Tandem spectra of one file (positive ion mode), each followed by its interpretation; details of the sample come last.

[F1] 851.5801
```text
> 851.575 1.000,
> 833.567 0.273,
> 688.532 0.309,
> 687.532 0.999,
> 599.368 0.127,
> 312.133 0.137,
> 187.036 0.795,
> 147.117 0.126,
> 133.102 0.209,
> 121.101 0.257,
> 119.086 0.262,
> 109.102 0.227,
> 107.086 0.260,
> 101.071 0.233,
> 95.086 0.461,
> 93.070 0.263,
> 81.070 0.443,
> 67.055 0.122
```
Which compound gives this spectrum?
By mass alone: 119.086 C9H11+, 109.102 C8H13+, 107.086 C8H11+, 101.071 C4H9N2O+, 95.086 C7H11+, 93.070 C7H9+, 81.070 C6H9+, 67.055 C5H7+. No formula scored well. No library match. It comes off at 8.6 min.

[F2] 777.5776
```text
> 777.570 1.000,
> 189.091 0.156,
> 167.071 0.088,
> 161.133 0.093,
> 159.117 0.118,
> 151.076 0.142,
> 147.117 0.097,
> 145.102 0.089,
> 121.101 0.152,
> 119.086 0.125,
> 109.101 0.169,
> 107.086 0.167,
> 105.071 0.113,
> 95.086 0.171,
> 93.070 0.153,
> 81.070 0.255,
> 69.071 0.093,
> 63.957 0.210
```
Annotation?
By mass alone: 167.071 C9H11O3+, 161.133 C12H17+, 119.086 C9H11+, 109.101 C8H13+, 107.086 C8H11+, 105.071 C8H9+, 95.086 C7H11+, 93.070 C7H9+, 81.070 C6H9+, 69.071 C5H9+. No formula scored well. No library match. It comes off at 8.7 min.

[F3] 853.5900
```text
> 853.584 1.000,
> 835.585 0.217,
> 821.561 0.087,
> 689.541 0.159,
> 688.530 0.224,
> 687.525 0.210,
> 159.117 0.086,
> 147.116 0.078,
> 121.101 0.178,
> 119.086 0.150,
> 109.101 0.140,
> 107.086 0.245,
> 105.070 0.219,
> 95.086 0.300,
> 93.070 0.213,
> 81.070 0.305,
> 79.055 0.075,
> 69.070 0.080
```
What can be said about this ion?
By mass alone: 119.086 C9H11+, 109.101 C8H13+, 107.086 C8H11+, 105.070 C8H9+, 95.086 C7H11+, 93.070 C7H9+, 81.070 C6H9+, 79.055 C6H7+, 69.070 C5H9+. No formula scored well. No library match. It comes off at 8.7 min.

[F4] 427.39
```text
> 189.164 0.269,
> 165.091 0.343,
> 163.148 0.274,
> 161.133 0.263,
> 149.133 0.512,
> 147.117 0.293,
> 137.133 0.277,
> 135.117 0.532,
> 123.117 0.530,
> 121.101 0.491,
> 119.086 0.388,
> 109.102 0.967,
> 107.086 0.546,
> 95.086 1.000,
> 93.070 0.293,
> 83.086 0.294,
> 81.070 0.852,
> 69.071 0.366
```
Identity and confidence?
By mass alone: 163.148 C12H19+, 161.133 C12H17+, 149.133 C11H17+, 137.133 C10H17+, 119.086 C9H11+, 109.102 C8H13+, 107.086 C8H11+, 95.086 C7H11+, 93.070 C7H9+, 83.086 C6H11+, 81.070 C6H9+, 69.071 C5H9+. No formula scored well. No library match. It comes off at 8.6 min.

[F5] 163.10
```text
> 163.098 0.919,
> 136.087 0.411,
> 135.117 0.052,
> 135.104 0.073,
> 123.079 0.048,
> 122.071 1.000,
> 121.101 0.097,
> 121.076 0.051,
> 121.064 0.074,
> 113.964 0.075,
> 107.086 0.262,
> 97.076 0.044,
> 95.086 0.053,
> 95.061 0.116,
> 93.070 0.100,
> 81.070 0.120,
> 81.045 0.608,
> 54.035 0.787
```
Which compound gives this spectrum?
By mass alone: 107.086 C8H11+, 95.086 C7H11+, 95.061 C5H7N2+, 93.070 C7H9+, 81.045 C4H5N2+. No formula scored well. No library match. It comes off at 8.6 min.

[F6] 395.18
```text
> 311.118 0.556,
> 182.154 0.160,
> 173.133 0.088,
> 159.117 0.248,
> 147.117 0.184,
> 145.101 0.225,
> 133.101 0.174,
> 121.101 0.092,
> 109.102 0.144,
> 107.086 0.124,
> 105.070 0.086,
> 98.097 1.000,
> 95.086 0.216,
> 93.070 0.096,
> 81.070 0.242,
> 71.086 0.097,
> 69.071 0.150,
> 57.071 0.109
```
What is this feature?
By mass alone: 173.133 C13H17+, 109.102 C8H13+, 107.086 C8H11+, 105.070 C8H9+, 98.097 C6H12N+, 95.086 C7H11+, 93.070 C7H9+, 81.070 C6H9+. No formula scored well. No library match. It comes off at 8.6 min.

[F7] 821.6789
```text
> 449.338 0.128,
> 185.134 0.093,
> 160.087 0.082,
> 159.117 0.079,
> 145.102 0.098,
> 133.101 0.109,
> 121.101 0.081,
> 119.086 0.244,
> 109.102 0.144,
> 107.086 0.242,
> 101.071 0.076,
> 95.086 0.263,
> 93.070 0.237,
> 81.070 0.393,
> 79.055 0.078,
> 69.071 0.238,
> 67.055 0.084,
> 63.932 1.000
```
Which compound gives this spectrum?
By mass alone: 160.087 C9H10N3+, 119.086 C9H11+, 109.102 C8H13+, 107.086 C8H11+, 101.071 C4H9N2O+, 95.086 C7H11+, 93.070 C7H9+, 81.070 C6H9+, 67.055 C5H7+. No formula scored well. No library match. It comes off at 8.6 min.

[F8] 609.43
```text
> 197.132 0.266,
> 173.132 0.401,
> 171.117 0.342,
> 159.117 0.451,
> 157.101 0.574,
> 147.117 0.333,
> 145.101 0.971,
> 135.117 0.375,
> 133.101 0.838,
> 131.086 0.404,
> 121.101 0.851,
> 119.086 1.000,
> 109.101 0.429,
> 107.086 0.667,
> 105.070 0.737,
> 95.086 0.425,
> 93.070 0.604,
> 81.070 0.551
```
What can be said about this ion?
By mass alone: 173.132 C13H17+, 171.117 C13H15+, 157.101 C12H13+, 131.086 C10H11+, 119.086 C9H11+, 109.101 C8H13+, 107.086 C8H11+, 105.070 C8H9+, 95.086 C7H11+, 93.070 C7H9+, 81.070 C6H9+. No formula scored well. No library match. It comes off at 8.7 min.

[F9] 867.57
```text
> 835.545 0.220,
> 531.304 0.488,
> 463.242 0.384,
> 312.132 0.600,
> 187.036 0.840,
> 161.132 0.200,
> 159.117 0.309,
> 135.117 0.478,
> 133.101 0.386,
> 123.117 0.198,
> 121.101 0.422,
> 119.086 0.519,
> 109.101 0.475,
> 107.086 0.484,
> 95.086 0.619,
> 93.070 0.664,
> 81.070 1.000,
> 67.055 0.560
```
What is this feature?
By mass alone: 161.132 C12H17+, 119.086 C9H11+, 109.101 C8H13+, 107.086 C8H11+, 95.086 C7H11+, 93.070 C7H9+, 81.070 C6H9+, 67.055 C5H7+. No formula scored well. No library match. It comes off at 8.6 min.

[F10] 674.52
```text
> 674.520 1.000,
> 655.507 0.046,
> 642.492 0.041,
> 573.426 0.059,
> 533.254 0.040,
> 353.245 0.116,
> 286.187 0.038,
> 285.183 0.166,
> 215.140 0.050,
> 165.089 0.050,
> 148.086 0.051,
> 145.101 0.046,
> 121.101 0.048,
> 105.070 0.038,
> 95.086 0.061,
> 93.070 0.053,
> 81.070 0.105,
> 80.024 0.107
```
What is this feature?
By mass alone: 105.070 C8H9+, 95.086 C7H11+, 93.070 C7H9+, 81.070 C6H9+, 80.024 C3H2N3+. No formula scored well. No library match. It comes off at 8.7 min.

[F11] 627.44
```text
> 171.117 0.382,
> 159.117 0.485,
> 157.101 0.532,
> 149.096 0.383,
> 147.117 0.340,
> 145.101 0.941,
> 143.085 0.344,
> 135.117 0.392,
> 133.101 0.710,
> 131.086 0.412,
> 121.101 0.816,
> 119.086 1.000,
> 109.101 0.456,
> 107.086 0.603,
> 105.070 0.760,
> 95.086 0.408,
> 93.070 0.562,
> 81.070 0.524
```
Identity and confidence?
By mass alone: 171.117 C13H15+, 157.101 C12H13+, 149.096 C10H13O+, 143.085 C11H11+, 131.086 C10H11+, 119.086 C9H11+, 109.101 C8H13+, 107.086 C8H11+, 105.070 C8H9+, 95.086 C7H11+, 93.070 C7H9+, 81.070 C6H9+. No formula scored well. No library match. It comes off at 8.7 min.

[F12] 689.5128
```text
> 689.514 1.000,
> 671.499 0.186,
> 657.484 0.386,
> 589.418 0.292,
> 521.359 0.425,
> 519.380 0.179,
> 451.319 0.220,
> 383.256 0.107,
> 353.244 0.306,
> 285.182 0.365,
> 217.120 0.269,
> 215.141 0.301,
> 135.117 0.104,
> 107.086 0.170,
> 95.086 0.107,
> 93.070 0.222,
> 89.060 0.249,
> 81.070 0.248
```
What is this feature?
By mass alone: 107.086 C8H11+, 95.086 C7H11+, 93.070 C7H9+, 89.060 C4H9O2+, 81.070 C6H9+. No formula scored well. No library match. It comes off at 8.6 min.

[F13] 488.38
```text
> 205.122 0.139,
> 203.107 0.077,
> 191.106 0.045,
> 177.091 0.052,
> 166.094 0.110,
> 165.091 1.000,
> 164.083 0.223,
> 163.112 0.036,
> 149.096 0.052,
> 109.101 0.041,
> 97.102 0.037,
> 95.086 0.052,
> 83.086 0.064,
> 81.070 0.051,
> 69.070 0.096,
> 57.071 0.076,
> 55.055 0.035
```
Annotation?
By mass alone: 149.096 C10H13O+, 95.086 C7H11+, 83.086 C6H11+, 81.070 C6H9+, 69.070 C5H9+. No formula scored well. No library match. It comes off at 8.7 min.

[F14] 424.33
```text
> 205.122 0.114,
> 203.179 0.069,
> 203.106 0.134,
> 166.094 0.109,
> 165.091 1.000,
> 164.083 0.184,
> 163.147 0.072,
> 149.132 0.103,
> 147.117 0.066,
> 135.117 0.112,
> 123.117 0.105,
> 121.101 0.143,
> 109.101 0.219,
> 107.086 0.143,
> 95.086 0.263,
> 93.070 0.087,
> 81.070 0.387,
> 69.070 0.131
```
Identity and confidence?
By mass alone: 149.132 C11H17+, 109.101 C8H13+, 107.086 C8H11+, 95.086 C7H11+, 93.070 C7H9+, 81.070 C6H9+, 69.070 C5H9+. No formula scored well. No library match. It comes off at 8.6 min.

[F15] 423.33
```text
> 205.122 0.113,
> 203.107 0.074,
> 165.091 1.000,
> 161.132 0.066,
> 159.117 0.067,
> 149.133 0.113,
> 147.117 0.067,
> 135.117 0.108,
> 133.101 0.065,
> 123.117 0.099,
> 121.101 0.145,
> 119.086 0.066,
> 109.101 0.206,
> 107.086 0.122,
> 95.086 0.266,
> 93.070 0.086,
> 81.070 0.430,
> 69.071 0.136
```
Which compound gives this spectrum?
By mass alone: 161.132 C12H17+, 149.133 C11H17+, 119.086 C9H11+, 109.101 C8H13+, 107.086 C8H11+, 95.086 C7H11+, 93.070 C7H9+, 81.070 C6H9+. No formula scored well. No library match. It comes off at 8.6 min.

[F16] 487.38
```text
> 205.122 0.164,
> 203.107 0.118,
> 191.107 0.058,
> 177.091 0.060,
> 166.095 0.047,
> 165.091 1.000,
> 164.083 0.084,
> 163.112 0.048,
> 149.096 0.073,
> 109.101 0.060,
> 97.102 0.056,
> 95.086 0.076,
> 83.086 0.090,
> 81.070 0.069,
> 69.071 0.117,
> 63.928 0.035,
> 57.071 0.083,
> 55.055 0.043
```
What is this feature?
By mass alone: 149.096 C10H13O+, 109.101 C8H13+, 97.102 C7H13+, 95.086 C7H11+, 83.086 C6H11+, 81.070 C6H9+, 69.071 C5H9+. No formula scored well. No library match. It comes off at 8.7 min.

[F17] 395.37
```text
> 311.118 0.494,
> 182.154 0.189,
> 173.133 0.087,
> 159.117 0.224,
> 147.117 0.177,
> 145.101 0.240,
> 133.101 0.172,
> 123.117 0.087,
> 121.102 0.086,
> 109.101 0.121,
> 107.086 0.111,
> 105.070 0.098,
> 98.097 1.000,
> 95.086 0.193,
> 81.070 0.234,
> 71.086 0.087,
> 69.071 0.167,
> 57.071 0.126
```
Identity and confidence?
By mass alone: 173.133 C13H17+, 109.101 C8H13+, 107.086 C8H11+, 105.070 C8H9+, 98.097 C6H12N+, 95.086 C7H11+, 81.070 C6H9+, 71.086 C5H11+. No formula scored well. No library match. It comes off at 8.6 min.

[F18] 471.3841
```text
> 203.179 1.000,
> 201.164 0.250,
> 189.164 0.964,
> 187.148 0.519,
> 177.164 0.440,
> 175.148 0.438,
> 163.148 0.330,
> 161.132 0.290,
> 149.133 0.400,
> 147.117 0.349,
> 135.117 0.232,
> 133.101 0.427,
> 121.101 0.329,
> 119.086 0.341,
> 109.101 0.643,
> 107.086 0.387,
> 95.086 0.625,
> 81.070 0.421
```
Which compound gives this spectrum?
By mass alone: 163.148 C12H19+, 161.132 C12H17+, 149.133 C11H17+, 119.086 C9H11+, 109.101 C8H13+, 107.086 C8H11+, 95.086 C7H11+, 81.070 C6H9+. No formula scored well. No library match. It comes off at 8.7 min.

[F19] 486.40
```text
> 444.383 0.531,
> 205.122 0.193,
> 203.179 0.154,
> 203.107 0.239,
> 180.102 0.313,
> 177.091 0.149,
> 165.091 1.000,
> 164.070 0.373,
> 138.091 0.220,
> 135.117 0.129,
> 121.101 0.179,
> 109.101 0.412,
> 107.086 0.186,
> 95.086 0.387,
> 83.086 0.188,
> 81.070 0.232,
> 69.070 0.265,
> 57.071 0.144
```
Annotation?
By mass alone: 138.091 C8H12NO+, 109.101 C8H13+, 107.086 C8H11+, 95.086 C7H11+, 83.086 C6H11+, 81.070 C6H9+, 69.070 C5H9+. No formula scored well. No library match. It comes off at 8.7 min.

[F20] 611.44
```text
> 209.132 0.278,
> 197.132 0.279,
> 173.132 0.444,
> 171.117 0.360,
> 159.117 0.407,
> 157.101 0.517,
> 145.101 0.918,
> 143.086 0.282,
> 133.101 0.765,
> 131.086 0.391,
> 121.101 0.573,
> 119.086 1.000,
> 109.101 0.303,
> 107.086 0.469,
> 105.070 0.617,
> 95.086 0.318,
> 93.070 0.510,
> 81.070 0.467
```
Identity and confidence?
By mass alone: 173.132 C13H17+, 171.117 C13H15+, 157.101 C12H13+, 143.086 C11H11+, 131.086 C10H11+, 119.086 C9H11+, 109.101 C8H13+, 107.086 C8H11+, 105.070 C8H9+, 95.086 C7H11+, 93.070 C7H9+, 81.070 C6H9+. No formula scored well. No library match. It comes off at 8.7 min.

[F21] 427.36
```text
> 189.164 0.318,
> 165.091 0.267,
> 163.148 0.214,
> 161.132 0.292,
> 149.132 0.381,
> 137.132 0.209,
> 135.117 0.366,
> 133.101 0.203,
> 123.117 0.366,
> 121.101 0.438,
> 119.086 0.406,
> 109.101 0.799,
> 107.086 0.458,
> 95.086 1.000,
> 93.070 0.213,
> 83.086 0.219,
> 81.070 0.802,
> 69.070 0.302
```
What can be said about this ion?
By mass alone: 163.148 C12H19+, 161.132 C12H17+, 149.132 C11H17+, 137.132 C10H17+, 119.086 C9H11+, 109.101 C8H13+, 107.086 C8H11+, 95.086 C7H11+, 93.070 C7H9+, 83.086 C6H11+, 81.070 C6H9+, 69.070 C5H9+. No formula scored well. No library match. It comes off at 8.6 min.

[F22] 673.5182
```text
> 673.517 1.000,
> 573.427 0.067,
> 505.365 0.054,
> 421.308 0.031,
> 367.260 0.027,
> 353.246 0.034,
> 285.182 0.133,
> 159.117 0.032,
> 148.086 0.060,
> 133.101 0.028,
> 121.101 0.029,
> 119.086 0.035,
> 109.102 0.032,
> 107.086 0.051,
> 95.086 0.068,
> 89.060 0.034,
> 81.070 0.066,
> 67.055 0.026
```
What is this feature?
By mass alone: 119.086 C9H11+, 109.102 C8H13+, 107.086 C8H11+, 95.086 C7H11+, 89.060 C4H9O2+, 81.070 C6H9+, 67.055 C5H7+. No formula scored well. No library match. It comes off at 8.7 min.

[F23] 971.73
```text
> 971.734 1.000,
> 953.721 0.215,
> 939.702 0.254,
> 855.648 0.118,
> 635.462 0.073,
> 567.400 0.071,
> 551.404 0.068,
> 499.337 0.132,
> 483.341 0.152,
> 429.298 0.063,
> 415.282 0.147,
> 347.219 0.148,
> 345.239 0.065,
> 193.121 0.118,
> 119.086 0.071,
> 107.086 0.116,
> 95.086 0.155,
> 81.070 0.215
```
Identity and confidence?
By mass alone: 119.086 C9H11+, 107.086 C8H11+, 95.086 C7H11+, 81.070 C6H9+. No formula scored well. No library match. It comes off at 8.7 min.

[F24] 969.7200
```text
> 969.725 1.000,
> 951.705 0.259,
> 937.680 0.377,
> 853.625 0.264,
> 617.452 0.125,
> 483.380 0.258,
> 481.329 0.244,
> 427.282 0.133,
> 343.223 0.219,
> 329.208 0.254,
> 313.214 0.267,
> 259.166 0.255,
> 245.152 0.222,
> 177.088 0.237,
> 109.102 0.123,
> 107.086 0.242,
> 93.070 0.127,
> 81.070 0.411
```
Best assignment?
By mass alone: 109.102 C8H13+, 107.086 C8H11+, 93.070 C7H9+, 81.070 C6H9+. No formula scored well. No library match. It comes off at 8.7 min.

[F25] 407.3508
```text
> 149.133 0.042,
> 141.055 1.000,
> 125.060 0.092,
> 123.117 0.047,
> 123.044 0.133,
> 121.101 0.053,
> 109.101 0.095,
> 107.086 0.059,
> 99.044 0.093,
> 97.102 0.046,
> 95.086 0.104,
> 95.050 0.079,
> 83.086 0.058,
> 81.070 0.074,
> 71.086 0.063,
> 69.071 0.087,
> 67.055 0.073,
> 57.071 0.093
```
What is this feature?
By mass alone: 141.055 C7H9O3+, 125.060 C7H9O2+, 123.044 C7H7O2+, 109.101 C8H13+, 107.086 C8H11+, 99.044 C5H7O2+, 95.086 C7H11+, 95.050 C6H7O+, 83.086 C6H11+, 81.070 C6H9+, 71.086 C5H11+, 69.071 C5H9+, 67.055 C5H7+. No formula scored well. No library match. It comes off at 8.7 min.

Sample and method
Organism: Euphorbiaceae
MS platform: Q-Exactive Plus
Preparation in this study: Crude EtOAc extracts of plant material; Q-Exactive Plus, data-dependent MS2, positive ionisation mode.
Setting: New Caledonia
Material: plant crude extract
Extract: ethyl acetate
Method: Q-Exactive Plus, ddMS2, positive mode
Project: New Caledonian Euphorbiaceae part1
Keywords: euphorbiaceae, new-caledonia
